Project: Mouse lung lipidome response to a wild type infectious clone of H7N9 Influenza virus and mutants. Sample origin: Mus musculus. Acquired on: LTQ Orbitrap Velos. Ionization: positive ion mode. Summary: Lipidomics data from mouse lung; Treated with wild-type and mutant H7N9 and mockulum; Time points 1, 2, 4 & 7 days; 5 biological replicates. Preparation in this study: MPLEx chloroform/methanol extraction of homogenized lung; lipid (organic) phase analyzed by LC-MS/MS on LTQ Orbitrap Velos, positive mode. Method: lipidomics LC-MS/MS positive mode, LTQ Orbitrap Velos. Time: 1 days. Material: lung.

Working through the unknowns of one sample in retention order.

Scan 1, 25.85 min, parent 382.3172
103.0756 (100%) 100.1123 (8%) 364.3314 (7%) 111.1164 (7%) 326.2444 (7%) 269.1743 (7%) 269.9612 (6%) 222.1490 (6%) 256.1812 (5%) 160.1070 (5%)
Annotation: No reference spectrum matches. No formula scored well. Fragments with one fitting formula: 111.1164 C8H15+, 103.0756 C5H11O2+, 100.1123 C6H14N+.

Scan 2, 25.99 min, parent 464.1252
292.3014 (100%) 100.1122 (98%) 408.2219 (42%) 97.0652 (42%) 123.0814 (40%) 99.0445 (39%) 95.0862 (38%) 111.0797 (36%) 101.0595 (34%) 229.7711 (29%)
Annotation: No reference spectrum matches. No formula scored well. Fragments with one fitting formula: 100.1122 C6H14N+, 99.0445 C5H7O2+, 97.0652 C6H9O+, 95.0862 C7H11+.

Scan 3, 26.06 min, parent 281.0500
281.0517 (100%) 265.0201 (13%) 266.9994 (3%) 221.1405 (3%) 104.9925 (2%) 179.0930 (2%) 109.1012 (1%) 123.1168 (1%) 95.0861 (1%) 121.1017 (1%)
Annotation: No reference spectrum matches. No formula scored well. Fragments with one fitting formula: 95.0861 C7H11+.

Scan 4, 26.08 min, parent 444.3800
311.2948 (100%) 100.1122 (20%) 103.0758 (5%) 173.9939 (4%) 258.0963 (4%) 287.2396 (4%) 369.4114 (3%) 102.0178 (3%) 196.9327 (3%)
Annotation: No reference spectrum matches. Formula candidates: C24H50N3O4+, score 0.56. If right, neutral C24H49N3O4, [M+H]+. Assuming C24H50N3O4+: peaks explained: 311.2948 C20H39O2+, 103.0758 C5H11O2+, 100.1122 C6H14N+.

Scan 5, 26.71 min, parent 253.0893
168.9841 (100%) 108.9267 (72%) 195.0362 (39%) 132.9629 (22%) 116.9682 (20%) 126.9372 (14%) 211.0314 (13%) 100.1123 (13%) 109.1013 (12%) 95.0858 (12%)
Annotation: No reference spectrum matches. No formula scored well. Fragments with one fitting formula: 109.1013 C8H13+, 95.0858 C7H11+.

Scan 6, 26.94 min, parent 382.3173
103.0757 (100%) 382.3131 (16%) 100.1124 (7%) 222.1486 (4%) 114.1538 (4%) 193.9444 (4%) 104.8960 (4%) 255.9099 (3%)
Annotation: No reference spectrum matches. No formula scored well. Fragments with one fitting formula: 103.0757 C5H11O2+, 100.1124 C6H14N+.

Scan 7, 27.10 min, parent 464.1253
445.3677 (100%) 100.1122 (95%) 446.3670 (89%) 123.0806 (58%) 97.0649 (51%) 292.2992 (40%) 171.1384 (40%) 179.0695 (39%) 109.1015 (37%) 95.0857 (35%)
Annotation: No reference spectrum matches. No formula scored well. Fragments with one fitting formula: 171.1384 C10H19O2+, 123.0806 C8H11O+, 109.1015 C8H13+, 100.1122 C6H14N+, 97.0649 C6H9O+, 95.0857 C7H11+.

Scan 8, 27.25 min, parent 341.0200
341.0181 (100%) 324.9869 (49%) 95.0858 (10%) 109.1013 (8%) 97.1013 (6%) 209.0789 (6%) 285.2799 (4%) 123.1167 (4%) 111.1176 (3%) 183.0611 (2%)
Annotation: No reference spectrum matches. No formula scored well. Fragments with one fitting formula: 123.1167 C9H15+, 111.1176 C8H15+, 109.1013 C8H13+, 97.1013 C7H13+, 95.0858 C7H11+.

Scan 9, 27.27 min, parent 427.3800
111.0443 (100%)(C6H7O2+) 129.0548 (70%)(C6H9O3+) 101.0599 (40%)(C5H9O2+) 269.2122 (10%)(C16H29O3+) 312.9221 (7%) 147.0657 (6%)(C6H11O4+) 104.9060 (4%) 421.8279 (3%) 114.1507 (3%) 149.0656 (3%)
Annotation: C26H51O4+; most likely C26H50O4 as [M+H]+. No structure assigned. Estimated probability 0.99.
Chance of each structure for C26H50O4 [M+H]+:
  21% bis(8-methylnonyl) hexanedioate, CC(C)CCCCCCCOC(=O)CCCCC(=O)OCCCCCCCC(C)C
  8% didecyl hexanedioate, CCCCCCCCCCOC(=O)CCCCC(=O)OCCCCCCCCCC
  3% bis(5-methyl-2-propan-2-ylhexyl) hexanedioate, CC(C)CCC(COC(=O)CCCCC(=O)OCC(CCC(C)C)C(C)C)C(C)C
  68% not listed

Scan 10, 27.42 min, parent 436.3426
100.1123 (100%)(C6H14N+) 98.9844 (59%) 237.0780 (12%) 149.0238 (12%)(C8H5O3+) 251.0481 (12%) 239.0766 (10%) 212.9486 (8%) 418.3676 (6%) 109.1016 (6%)(C8H13+) 246.9112 (5%)
Annotation: Ion formula probably C26H46NO4+. This scan alone may not settle the call. Estimated probability 0.83.
Chance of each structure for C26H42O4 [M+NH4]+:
  7% Dinonyl phthalate, CCCCCCCCCOC(=O)c1ccccc1C(=O)OCCCCCCCCC
  4% 2-octadecoxycarbonylbenzoic acid, CCCCCCCCCCCCCCCCCCOC(=O)c1ccccc1C(=O)O
  3% Octyl decyl phthalate, CCCCCCCCCCOC(=O)c1ccccc1C(=O)OCCCCCCCC
  3% 2-(16-methylheptadecan-7-yloxycarbonyl)benzoic acid, CCCCCCC(CCCCCCCCC(C)C)OC(=O)c1ccccc1C(=O)O
  83% not listed

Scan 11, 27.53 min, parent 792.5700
184.0733 (100%)(C5H15NO4P+) 185.0770 (18%) 607.5583 (17%) 465.2329 (7%) 605.5543 (4%) 186.0773 (4%) 509.2044 (4%) 651.4568 (4%) 606.5596 (3%) 124.9378 (3%)
Annotation: C42H83NO10P+; most likely C42H82NO10P as [M+H]+. No structure assigned. Estimated probability 0.77.

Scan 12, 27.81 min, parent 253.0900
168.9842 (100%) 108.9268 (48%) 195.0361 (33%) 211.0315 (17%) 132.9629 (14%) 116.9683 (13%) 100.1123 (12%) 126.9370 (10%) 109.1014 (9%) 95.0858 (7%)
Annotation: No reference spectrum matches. No formula scored well. Fragments with one fitting formula: 109.1014 C8H13+, 95.0858 C7H11+.

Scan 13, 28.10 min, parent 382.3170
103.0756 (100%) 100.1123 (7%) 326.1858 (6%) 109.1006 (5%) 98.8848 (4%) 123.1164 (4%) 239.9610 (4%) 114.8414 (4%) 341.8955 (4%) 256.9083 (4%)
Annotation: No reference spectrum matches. No formula scored well. Fragments with one fitting formula: 103.0756 C5H11O2+, 100.1123 C6H14N+.

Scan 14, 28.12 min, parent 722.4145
532.2786 (100%)(C29H39N3NaO5+) 213.1251 (45%)(C13H18NaO+) 722.4143 (43%)(precursor) 184.0733 (14%)(C10H11NNaO+) 191.1429 (11%)(C13H19O+) 135.0805 (3%) 149.0956 (3%) 185.0771 (2%) 100.1117 (1%) 163.1480 (1%)
Annotation: C42H57N3NaO6+; most likely C42H57N3O6 as [M+Na]+. No structure assigned. Class: Benzene and substituted derivatives. Estimated probability 0.88.
Chance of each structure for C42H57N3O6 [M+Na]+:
  30% Antioxidant TH-1790, Cc1cc(C(C)(C)C)c(O)c(C)c1Cn1c(=O)n(Cc2c(C)cc(C(C)(C)C)c(O)c2C)c(=O)n(Cc2c(C)cc(C(C)(C)C)c(O)c2C)c1=O
  4% CCc1cc(Cn2c(=O)n(Cc3cc(CC)c(O)c(C(C)(C)C)c3)c(=O)n(Cc3cc(CC)c(O)c(C(C)(C)C)c3)c2=O)cc(C(C)(C)C)c1O
  4% CC(C)c1cc(Cn2c(=O)n(Cc3cc(C(C)C)c(O)c(C(C)C)c3)c(=O)n(Cc3cc(C(C)C)c(O)c(C(C)C)c3)c2=O)cc(C(C)C)c1O
  62% not listed

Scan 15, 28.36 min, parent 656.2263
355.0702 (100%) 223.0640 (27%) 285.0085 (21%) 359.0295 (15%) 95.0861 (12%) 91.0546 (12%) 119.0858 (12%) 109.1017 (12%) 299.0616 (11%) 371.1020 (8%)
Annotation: Likely siloxane background ion. Estimated probability 0.95.

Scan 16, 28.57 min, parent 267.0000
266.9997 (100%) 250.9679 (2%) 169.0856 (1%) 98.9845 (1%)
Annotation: Likely inorganic or metal-containing ion. Estimated probability 0.80.

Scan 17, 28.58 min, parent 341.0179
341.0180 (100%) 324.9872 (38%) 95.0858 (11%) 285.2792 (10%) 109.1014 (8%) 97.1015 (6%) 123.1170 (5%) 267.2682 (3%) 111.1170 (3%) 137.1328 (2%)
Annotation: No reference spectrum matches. Formula candidates: C10H15O9P2+, score 0.16. Fragments with one fitting formula: 137.1328 C10H17+, 123.1170 C9H15+, 111.1170 C8H15+, 109.1014 C8H13+, 97.1015 C7H13+, 95.0858 C7H11+.

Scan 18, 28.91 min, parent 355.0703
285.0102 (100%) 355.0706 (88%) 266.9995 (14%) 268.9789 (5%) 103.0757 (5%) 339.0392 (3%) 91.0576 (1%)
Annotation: Likely siloxane background ion. Estimated probability 0.95.

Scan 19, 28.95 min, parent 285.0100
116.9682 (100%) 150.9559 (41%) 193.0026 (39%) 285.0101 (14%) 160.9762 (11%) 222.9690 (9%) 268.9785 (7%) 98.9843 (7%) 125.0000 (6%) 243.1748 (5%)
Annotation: Likely inorganic or metal-containing ion. Estimated probability 0.80.

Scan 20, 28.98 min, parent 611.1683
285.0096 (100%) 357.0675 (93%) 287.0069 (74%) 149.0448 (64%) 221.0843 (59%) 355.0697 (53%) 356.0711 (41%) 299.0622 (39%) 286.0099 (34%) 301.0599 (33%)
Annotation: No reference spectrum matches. No formula scored well. Fragments with one fitting formula: 149.0448 C5H9O5+.

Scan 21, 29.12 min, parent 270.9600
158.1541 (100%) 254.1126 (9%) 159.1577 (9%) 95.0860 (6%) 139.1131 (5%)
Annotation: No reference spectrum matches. No formula scored well.

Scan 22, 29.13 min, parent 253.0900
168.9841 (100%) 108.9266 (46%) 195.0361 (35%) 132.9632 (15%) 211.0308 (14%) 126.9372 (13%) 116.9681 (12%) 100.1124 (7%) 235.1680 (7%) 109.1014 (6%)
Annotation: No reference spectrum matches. No formula scored well. Fragments with one fitting formula: 109.1014 C8H13+.

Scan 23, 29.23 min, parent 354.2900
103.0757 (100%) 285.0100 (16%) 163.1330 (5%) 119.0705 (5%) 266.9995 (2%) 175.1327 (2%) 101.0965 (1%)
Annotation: Likely siloxane background ion. This scan alone may not settle the call. Estimated probability 0.93.

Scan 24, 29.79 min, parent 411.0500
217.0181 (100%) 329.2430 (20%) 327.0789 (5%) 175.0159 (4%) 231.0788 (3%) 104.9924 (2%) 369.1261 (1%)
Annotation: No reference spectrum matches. No formula scored well.

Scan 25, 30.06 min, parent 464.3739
100.1123 (100%)(C6H14N+) 97.0653 (27%)(C6H9O+) 115.0754 (23%)(C6H11O2+) 123.0810 (23%)(C8H11O+) 198.0065 (22%) 99.0450 (18%)(C5H7O2+) 121.1013 (15%)(C9H13+) 95.0852 (14%)(C7H11+) 190.8796 (13%) 111.0798 (12%)(C7H11O+)
Annotation: Ion formula probably C28H50NO4+. Estimated probability 0.87.
Chance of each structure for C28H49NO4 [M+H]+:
  10% 6-decoxy-N-[6-(4-hydroxyphenoxy)hexyl]hexanamide, CCCCCCCCCCOCCCCCC(=O)NCCCCCCOc1ccc(O)cc1
  90% not listed

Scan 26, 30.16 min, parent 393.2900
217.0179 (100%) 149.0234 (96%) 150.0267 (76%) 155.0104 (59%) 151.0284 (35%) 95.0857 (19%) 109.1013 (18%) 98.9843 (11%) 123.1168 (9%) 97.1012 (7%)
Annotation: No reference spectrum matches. No formula scored well. Fragments with one fitting formula: 123.1168 C9H15+, 109.1013 C8H13+, 97.1012 C7H13+, 95.0857 C7H11+.

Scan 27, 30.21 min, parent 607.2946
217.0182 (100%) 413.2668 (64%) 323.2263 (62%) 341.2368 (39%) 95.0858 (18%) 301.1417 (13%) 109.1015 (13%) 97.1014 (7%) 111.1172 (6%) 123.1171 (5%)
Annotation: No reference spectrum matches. No formula scored well. Fragments with one fitting formula: 111.1172 C8H15+, 109.1015 C8H13+, 97.1014 C7H13+, 95.0858 C7H11+.

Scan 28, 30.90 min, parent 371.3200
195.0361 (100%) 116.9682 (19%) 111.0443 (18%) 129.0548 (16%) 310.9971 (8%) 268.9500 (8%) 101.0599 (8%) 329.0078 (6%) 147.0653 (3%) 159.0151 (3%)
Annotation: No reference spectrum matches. No formula scored well. Fragments with one fitting formula: 129.0548 C6H9O3+, 111.0443 C6H7O2+, 101.0599 C5H9O2+.

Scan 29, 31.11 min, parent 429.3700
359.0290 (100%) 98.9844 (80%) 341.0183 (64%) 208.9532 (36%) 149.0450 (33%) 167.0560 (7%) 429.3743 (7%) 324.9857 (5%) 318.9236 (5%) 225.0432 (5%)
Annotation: Likely siloxane background ion. Estimated probability 0.95.

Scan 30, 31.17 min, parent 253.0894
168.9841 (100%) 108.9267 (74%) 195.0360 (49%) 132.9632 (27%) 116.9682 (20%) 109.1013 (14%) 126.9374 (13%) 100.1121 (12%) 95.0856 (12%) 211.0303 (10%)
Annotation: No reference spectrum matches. No formula scored well. Fragments with one fitting formula: 109.1013 C8H13+, 95.0856 C7H11+.

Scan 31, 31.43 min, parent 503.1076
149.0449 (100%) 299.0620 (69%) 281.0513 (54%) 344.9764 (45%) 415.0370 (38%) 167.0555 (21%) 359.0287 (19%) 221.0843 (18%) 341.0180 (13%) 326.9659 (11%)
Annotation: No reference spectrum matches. No formula scored well. Fragments with one fitting formula: 149.0449 C5H9O5+.

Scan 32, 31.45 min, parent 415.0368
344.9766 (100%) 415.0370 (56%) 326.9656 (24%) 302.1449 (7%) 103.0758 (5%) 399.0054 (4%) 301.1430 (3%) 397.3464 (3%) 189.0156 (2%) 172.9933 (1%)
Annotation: Likely inorganic or metal-containing ion. Estimated probability 0.80.

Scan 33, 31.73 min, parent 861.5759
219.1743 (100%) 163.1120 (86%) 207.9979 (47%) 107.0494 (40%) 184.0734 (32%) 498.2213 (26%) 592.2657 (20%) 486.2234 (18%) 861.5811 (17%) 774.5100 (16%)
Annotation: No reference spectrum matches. No formula scored well. Fragments with one fitting formula: 163.1120 C11H15O+, 107.0494 C7H7O+.

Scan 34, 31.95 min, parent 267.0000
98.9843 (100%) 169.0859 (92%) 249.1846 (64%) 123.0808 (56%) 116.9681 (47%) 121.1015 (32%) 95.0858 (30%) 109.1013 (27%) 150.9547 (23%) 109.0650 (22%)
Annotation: Likely inorganic or metal-containing ion. This scan alone may not settle the call. Estimated probability 0.78.
